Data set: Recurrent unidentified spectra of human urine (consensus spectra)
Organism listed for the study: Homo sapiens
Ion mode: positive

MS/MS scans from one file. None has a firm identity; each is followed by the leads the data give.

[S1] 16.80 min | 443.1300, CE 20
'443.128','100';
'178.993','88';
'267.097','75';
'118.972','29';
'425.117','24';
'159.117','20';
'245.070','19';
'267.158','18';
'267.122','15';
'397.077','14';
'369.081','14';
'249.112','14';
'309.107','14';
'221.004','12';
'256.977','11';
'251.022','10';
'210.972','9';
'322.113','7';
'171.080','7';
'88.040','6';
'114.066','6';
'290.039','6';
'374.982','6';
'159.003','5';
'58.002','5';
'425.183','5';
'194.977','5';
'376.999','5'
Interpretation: Neutral losses: C6H8O6 to 267.097. By mass alone: 171.080 C12H11O+, 159.117 C12H15+, 114.066 C4H8N3O+, 88.040 C3H6NO2+. Formula: undetermined. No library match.

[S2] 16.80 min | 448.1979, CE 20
'448.197','100' = precursor;
'272.165','78' = C17H22NO2+ (C6H8O6 lost);
'149.023','7' = C8H5O3+;
'308.005','6';
'219.173','5';
'272.129','4' = C16H18NO3+ (C7H12O5 lost);
'343.391','4';
'85.101','4' = C6H13+;
'252.159','4';
'201.128','4' = C14H17O+;
'149.957','4';
'237.256','4';
'189.773','4';
'259.946','4'
Interpretation: C23H30NO8+; most likely C23H29NO8 as [M+H]+. No structure assigned. A better scan would help confirm this.

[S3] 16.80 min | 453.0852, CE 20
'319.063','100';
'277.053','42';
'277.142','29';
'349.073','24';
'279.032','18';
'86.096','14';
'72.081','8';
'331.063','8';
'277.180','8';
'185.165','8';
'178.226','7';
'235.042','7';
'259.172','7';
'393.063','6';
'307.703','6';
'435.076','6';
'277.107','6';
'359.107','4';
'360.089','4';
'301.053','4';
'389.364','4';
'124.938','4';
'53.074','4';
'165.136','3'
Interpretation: Neutral losses: C6H8O6 to 277.053. By mass alone: 86.096 C5H12N+, 72.081 C4H10N+. Formula candidates: C12H25N2O12S2+, score 0.19. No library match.

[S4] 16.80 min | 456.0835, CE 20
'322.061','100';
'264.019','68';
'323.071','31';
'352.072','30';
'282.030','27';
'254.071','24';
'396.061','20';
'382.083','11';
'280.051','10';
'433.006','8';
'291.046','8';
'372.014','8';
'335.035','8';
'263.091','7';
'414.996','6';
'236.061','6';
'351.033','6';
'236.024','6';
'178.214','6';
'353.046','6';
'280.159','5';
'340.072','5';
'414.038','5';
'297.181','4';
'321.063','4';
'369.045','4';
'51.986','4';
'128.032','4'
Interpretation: Neutral losses: C2H2O3 to 382.083. Formula: undetermined. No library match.

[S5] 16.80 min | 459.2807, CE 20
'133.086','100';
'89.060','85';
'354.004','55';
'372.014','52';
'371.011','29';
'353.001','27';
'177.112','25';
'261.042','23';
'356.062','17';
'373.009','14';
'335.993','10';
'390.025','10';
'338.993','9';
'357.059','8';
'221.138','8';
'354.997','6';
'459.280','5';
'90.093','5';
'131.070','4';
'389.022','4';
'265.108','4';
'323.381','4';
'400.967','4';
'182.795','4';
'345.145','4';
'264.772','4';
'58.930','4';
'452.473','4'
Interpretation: [M+H]+ of C20H42O11, probably decaethylene glycol, OCCOCCOCCOCCOCCOCCOCCOCCOCCOCCO. Some main peaks are unassigned, so the spectrum may be mixed.

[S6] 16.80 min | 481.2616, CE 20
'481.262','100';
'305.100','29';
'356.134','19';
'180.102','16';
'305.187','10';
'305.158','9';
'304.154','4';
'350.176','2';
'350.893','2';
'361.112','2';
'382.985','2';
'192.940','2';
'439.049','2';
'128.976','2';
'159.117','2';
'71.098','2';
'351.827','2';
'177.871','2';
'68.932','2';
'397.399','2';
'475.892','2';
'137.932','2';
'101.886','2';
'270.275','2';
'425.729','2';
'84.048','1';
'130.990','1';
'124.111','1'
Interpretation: Tentative composition C20H42NaO11+. Another ion of the same compound would help confirm this.

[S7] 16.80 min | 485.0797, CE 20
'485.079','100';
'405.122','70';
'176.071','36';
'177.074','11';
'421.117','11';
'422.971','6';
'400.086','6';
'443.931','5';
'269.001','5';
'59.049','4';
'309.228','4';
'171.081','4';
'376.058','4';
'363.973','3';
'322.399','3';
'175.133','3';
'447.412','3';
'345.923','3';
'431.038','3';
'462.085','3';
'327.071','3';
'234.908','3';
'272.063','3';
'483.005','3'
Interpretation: Neutral losses: SO3 to 405.122. By mass alone: 59.049 C3H7O+. Formula: undetermined. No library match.

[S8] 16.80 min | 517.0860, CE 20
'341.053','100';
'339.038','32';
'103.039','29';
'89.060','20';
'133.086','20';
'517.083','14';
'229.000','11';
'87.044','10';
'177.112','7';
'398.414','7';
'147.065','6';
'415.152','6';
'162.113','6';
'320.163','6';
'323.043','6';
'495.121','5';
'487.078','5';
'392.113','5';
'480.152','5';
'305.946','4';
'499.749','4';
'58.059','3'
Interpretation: Neutral losses: C6H8O6 to 341.053. By mass alone: 162.113 C7H16NO3+, 133.086 C6H13O3+, 103.039 C4H7O3+, 89.060 C4H9O2+, 87.044 C4H7O2+. Often a marker: 133.086 (polyethylene glycol unit), 89.060 (polyethylene glycol unit); isomers are possible. Formula: undetermined. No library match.
